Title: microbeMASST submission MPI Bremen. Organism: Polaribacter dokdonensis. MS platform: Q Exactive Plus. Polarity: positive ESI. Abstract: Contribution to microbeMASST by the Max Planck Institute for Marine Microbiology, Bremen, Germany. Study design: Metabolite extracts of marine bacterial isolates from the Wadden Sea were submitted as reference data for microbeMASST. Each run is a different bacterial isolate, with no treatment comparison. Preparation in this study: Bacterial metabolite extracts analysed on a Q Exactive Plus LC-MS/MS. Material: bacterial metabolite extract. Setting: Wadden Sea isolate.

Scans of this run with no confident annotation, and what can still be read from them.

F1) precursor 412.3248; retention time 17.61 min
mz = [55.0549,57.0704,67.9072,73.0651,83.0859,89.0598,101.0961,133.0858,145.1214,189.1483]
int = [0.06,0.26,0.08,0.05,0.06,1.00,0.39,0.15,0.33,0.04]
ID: [M+NH4]+ of C20H42O7; best candidate, uncertain: CCCCOCCOCCOCCOCCOCCOCCOCCCC.
Chance of each structure for C20H42O7 [M+NH4]+: CCCCOCCOCCOCCOCCOCCOCCOCCCC 0.70; none of these 0.30
Fragment ions: 55.0549: C4H7+; 57.0704: C4H9+; 73.0651: C4H9O+; 83.0859: C6H11+; 89.0598: C4H9O2+; 101.0961: C6H13O+; 133.0858: C6H13O3+; 145.1214: C8H17O2+; 189.1483: C10H21O3+

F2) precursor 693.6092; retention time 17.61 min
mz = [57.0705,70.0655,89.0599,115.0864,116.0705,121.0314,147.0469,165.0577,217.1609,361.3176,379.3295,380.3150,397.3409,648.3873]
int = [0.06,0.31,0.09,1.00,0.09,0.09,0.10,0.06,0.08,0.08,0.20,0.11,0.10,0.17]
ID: Ion C42H81N2O5+, likely [M+H]+ of C42H80N2O5; structure open.
Chance of each structure for C42H80N2O5 [M+H]+: CCCCCCCCCCCCCCCC(CC(=O)NC(CCCN)C(=O)O)OC(=O)CCCCCCCCCC1CC1CCCCCC 0.24; CCCCCCCCCC=CCCCCCCCC(=O)OC(CCCCCCCCC)CCCCCCCC(=O)NC(CCCN)C(=O)O 0.03; CCCCCCCCC=CCCCCCCCCC(=O)OC(CCCCCCCCCCCCCCC)CC(=O)NC(CCCN)C(=O)O (in silico) 0.03; none of these 0.70
Fragment ions: 57.0705: C4H9+; 70.0655: C4H8N+; 115.0864: C5H11N2O+; 116.0705: C5H10NO2+; 380.3150: C23H42NO3+; 397.3409: C23H45N2O3+

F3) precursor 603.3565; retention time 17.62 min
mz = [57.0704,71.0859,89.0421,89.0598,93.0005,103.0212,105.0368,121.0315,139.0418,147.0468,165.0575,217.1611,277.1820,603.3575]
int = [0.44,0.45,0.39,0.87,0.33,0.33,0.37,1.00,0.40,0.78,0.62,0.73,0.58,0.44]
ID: Low-mass fragments fit 89.0598 C4H9O2+, 71.0859 C5H11+, 57.0704 C4H9+. Often a marker: 89.0598 (polyethylene glycol unit); isomers are possible.

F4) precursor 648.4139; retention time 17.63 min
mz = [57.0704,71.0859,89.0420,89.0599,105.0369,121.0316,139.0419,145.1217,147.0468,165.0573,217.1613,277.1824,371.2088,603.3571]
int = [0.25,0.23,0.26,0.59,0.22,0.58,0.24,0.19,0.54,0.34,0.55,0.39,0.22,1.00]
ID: Ion formula probably C30H66NO9S2+.
Fragment ions: 57.0704: C4H9+; 71.0859: C5H11+; 89.0420: C4H9S+; 89.0599: C4H9O2+; 105.0369: C4H9OS+; 121.0316: C4H9O2S+; 139.0419: C4H11O3S+; 145.1217: C8H17O2+; 147.0468: C6H11O2S+; 165.0573: C6H13O3S+; 217.1613: C12H25OS+; 277.1824: C14H29O3S+; 371.2088: C16H35O7S+; 603.3571: C28H59O9S2+

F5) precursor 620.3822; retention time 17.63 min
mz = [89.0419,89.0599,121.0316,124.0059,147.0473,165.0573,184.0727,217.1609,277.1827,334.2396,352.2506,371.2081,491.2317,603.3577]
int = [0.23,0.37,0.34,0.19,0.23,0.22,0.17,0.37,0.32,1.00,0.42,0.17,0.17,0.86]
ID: Mass differences fit NH3 to 603.3577. Low-mass fragments fit 89.0599 C4H9O2+. Often a marker: 89.0599 (polyethylene glycol unit); isomers are possible.

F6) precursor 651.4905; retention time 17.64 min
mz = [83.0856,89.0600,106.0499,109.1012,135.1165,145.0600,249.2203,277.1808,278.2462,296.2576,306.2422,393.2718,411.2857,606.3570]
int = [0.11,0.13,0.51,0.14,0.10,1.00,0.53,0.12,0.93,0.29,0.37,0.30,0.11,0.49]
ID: Ion C37H67N2O7+, likely [M+H]+ of C37H66N2O7; structure open.
Fragment ions: 83.0856: C6H11+; 106.0499: C3H8NO3+; 109.1012: C8H13+; 135.1165: C10H15+; 145.0600: C5H9N2O3+; 249.2203: C17H29O+; 296.2576: C18H34NO2+; 306.2422: C19H32NO2+; 411.2857: C22H39N2O5+

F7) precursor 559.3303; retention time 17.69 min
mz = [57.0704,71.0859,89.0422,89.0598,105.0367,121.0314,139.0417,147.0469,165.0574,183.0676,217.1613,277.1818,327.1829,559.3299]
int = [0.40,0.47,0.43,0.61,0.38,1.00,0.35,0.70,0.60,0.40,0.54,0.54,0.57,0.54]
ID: Low-mass fragments fit 89.0598 C4H9O2+, 71.0859 C5H11+, 57.0704 C4H9+. Often a marker: 89.0598 (polyethylene glycol unit); isomers are possible.

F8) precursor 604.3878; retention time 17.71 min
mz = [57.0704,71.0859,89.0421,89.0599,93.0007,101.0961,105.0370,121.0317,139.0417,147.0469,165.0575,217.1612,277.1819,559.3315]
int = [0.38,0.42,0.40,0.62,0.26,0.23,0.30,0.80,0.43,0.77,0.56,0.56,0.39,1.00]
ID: Mass differences fit C2H7N to 559.3315. Low-mass fragments fit 101.0961 C6H13O+, 89.0599 C4H9O2+, 71.0859 C5H11+, 57.0704 C4H9+. Often a marker: 89.0599 (polyethylene glycol unit); isomers are possible.

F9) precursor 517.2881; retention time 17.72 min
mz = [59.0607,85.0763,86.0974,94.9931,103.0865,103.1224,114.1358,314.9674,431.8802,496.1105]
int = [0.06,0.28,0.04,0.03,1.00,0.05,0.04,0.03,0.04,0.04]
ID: Ion formula probably C24H47NaO8P+. Another ion of the same compound would help confirm this. Much of the strong signal is not assigned to this ion.

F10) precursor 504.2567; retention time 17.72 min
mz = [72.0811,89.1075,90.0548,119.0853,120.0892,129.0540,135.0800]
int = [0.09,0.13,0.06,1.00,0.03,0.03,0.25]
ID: Low-mass fragments fit 119.0853 C9H11+, 90.0548 C3H8NO2+, 89.1075 C4H13N2+, 72.0811 C4H10N+.

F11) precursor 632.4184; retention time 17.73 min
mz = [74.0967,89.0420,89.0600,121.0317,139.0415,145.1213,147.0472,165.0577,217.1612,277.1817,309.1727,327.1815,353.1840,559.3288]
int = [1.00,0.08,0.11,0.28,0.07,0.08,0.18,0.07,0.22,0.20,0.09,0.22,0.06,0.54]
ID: Low-mass fragments fit 89.0600 C4H9O2+, 74.0967 C4H12N+.

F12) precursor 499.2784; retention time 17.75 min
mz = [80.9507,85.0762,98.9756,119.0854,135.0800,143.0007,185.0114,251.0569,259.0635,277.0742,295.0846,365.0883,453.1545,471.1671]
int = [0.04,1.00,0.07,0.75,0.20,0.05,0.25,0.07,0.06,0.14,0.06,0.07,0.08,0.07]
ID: Low-mass fragments fit 119.0854 C9H11+, 85.0762 C4H9N2+.

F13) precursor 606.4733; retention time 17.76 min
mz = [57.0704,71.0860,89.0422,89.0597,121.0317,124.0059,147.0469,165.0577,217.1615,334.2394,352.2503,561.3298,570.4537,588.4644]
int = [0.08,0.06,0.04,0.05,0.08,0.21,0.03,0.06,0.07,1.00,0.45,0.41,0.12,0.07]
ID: Ion C33H68NO6S+, likely [M+H]+ of C33H67NO6S; structure open.
Chance of each structure for C33H67NO6S [M+H]+: CC(C)CCCCCCCCCCCC(O)C(=O)NC(CS(=O)(=O)O)C(O)CCCCCCCCCCCC(C)C (in silico) 0.07; CCCCCCCCCCCCCCC(O)C(=O)NC(CS(=O)(=O)O)C(O)CCCCCCCCCCCCCC 0.04; none of these 0.89
Fragment ions: 57.0704: C4H9+; 71.0860: C5H11+; 121.0317: C4H9O2S+; 124.0059: C2H6NO3S+; 165.0577: C6H13O3S+; 217.1615: C12H25OS+; 334.2394: C17H36NO3S+; 352.2503: C17H38NO4S+; 570.4537: C33H64NO4S+; 588.4644: C33H66NO5S+

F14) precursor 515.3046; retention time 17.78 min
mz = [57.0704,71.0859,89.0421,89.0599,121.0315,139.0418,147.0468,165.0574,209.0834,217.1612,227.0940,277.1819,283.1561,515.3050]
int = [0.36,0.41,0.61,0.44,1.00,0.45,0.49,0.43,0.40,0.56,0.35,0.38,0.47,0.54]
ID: Low-mass fragments fit 89.0599 C4H9O2+, 71.0859 C5H11+, 57.0704 C4H9+. Often a marker: 89.0599 (polyethylene glycol unit); isomers are possible.

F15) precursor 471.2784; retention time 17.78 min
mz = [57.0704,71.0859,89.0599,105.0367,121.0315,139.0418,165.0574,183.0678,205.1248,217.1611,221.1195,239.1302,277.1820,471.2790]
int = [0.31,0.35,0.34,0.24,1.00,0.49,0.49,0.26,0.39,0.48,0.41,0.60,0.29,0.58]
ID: Low-mass fragments fit 89.0599 C4H9O2+, 71.0859 C5H11+, 57.0704 C4H9+. Often a marker: 89.0599 (polyethylene glycol unit); isomers are possible.

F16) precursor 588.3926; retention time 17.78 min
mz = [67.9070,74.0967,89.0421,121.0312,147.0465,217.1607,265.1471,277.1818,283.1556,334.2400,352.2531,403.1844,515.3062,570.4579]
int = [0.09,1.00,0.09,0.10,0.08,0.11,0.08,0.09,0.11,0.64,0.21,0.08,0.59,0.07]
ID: Low-mass fragments fit 74.0967 C4H12N+.

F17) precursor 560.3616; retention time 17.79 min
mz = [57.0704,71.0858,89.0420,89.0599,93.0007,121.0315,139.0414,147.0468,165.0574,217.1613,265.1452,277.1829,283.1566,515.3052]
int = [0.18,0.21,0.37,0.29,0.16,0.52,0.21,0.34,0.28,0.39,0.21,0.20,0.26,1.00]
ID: Mass differences fit C2H7N to 515.3052. Low-mass fragments fit 89.0599 C4H9O2+, 71.0858 C5H11+, 57.0704 C4H9+. Often a marker: 89.0599 (polyethylene glycol unit); isomers are possible.

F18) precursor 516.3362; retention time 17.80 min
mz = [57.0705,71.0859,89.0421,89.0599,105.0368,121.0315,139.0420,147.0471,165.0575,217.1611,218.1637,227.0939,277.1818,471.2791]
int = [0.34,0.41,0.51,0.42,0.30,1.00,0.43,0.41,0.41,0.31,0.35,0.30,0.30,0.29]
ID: Mass differences fit C2H7N to 471.2791. Low-mass fragments fit 89.0599 C4H9O2+, 71.0859 C5H11+, 57.0705 C4H9+. Often a marker: 89.0599 (polyethylene glycol unit); isomers are possible.

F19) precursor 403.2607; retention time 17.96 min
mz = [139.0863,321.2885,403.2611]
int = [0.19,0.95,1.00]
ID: Low-mass fragments fit 139.0863 C7H11N2O+. Ranked ion formulas (unconfirmed): C20H39N2O4S+, score 0.26.

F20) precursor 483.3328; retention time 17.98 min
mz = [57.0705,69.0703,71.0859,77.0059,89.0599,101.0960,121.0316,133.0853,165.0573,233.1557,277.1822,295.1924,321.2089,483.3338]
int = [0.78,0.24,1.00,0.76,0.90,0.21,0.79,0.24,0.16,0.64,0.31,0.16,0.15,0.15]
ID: Ion formula probably C24H51O7S+.
Fragment ions: 57.0705: C4H9+; 69.0703: C5H9+; 71.0859: C5H11+; 77.0059: C2H5OS+; 101.0960: C6H13O+; 121.0316: C4H9O2S+; 165.0573: C6H13O3S+; 277.1822: C14H29O3S+; 295.1924: C14H31O4S+; 321.2089: C16H33O4S+; 483.3338: C24H51O7S+ precursor

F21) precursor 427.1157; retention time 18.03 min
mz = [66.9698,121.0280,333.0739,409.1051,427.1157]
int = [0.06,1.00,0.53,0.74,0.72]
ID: Ion formula probably C26H19O6+.
Fragment ions: 121.0280: C7H5O2+; 409.1051: C26H17O5+; 427.1157: C26H19O6+ precursor

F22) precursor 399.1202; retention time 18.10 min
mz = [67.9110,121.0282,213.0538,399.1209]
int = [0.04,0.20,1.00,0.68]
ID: Ion C25H19O5+, likely [M+H]+ of C25H18O5; structure open.
Chance of each structure for C25H18O5 [M+H]+: bis[4-(2-hydroxyphenoxy)phenyl]methanone, O=C(c1ccc(Oc2ccccc2O)cc1)c1ccc(Oc2ccccc2O)cc1 0.13; bis[4-(4-hydroxyphenoxy)phenyl]methanone, O=C(c1ccc(Oc2ccc(O)cc2)cc1)c1ccc(Oc2ccc(O)cc2)cc1 0.12; none of these 0.75
Fragment ions: 121.0282: C7H5O2+; 213.0538: C13H9O3+; 399.1209: C25H19O5+ precursor

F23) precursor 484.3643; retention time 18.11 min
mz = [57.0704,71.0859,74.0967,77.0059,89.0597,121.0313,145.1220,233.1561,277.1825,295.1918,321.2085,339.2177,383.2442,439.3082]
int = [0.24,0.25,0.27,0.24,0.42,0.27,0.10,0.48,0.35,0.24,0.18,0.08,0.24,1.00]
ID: Mass differences fit C2H7N to 439.3082. Low-mass fragments fit 145.1220 C8H17O2+, 89.0597 C4H9O2+, 74.0967 C4H12N+, 71.0859 C5H11+, 57.0704 C4H9+. Often a marker: 89.0597 (polyethylene glycol unit); isomers are possible.

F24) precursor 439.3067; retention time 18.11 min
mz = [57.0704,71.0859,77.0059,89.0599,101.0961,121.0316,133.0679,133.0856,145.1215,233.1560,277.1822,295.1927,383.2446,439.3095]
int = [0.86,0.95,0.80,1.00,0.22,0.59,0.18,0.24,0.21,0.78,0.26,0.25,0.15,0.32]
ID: Ion C22H47O6S+, likely [M+H]+ of C22H46O6S; structure open.
Chance of each structure for C22H46O6S [M+H]+: CCCCCCCCS(=O)CCOCCOCCOCCOCCOCCCC (in silico) 0.15; none of these 0.85
Fragment ions: 57.0704: C4H9+; 71.0859: C5H11+; 77.0059: C2H5OS+; 101.0961: C6H13O+; 121.0316: C4H9O2S+; 133.0679: C6H13OS+; 145.1215: C8H17O2+; 233.1560: C12H25O2S+; 277.1822: C14H29O3S+; 295.1927: C14H31O4S+; 383.2446: C18H39O6S+; 439.3095: C22H47O6S+ precursor

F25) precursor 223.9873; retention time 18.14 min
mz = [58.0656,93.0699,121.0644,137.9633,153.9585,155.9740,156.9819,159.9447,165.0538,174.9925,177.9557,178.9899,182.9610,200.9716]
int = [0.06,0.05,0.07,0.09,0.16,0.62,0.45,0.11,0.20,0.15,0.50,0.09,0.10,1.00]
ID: Likely inorganic or metal-containing ion.

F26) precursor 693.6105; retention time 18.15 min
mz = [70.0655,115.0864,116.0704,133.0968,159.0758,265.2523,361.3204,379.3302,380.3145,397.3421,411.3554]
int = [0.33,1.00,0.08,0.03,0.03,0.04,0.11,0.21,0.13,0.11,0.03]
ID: Ion C42H81N2O5+, likely [M+H]+ of C42H80N2O5; structure open.
Chance of each structure for C42H80N2O5 [M+H]+: CCCCCCCCCCCCCCCC(CC(=O)NC(CCCN)C(=O)O)OC(=O)CCCCCCCCCC1CC1CCCCCC 0.24; CCCCCCCCCC=CCCCCCCCC(=O)OC(CCCCCCCCC)CCCCCCCC(=O)NC(CCCN)C(=O)O 0.03; CCCCCCCCC=CCCCCCCCCC(=O)OC(CCCCCCCCCCCCCCC)CC(=O)NC(CCCN)C(=O)O (in silico) 0.03; none of these 0.70
Fragment ions: 70.0655: C4H8N+; 115.0864: C5H11N2O+; 116.0704: C5H10NO2+; 361.3204: C23H41N2O+; 379.3302: C23H43N2O2+; 380.3145: C23H42NO3+; 397.3421: C23H45N2O3+

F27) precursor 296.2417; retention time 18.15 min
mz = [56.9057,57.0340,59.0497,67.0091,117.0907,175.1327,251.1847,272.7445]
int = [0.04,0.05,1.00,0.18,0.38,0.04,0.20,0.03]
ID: Ion C14H34NO5+, likely [M+NH4]+ of C14H30O5; structure open.
Chance of each structure for C14H30O5 [M+NH4]+: CCOCC(C)OCC(C)OCC(C)OCC(C)O 0.27; 2-[2-[2-(2-ethoxypropoxy)propoxy]propoxy]propan-1-ol, CCOC(C)COC(C)COC(C)COC(C)CO 0.08; CCOCCCOCCCOCCCOCCCO (in silico) 0.03; none of these 0.62
Fragment ions: 57.0340: C3H5O+; 59.0497: C3H7O+; 117.0907: C6H13O2+; 251.1847: C12H27O5+

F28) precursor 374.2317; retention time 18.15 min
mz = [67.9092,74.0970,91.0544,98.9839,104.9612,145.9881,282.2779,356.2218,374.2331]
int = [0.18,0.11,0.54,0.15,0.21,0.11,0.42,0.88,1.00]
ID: Ion formula probably C22H32NO4+. May be an in-source fragment.
Fragment ions: 74.0970: C4H12N+; 91.0544: C7H7+; 356.2218: C22H30NO3+; 374.2331: C22H32NO4+ precursor

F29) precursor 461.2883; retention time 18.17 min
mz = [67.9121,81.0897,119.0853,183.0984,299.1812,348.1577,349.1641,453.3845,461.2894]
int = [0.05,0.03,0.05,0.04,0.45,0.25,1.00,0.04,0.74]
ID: Ion C22H46NaO6S+, likely [M+Na]+ of C22H46O6S; structure open. Another ion of the same compound would help confirm this.
Fragment ions: 119.0853: C9H11+; 183.0984: C8H16NaO3+; 349.1641: C14H30NaO6S+; 461.2894: C22H46NaO6S+ precursor
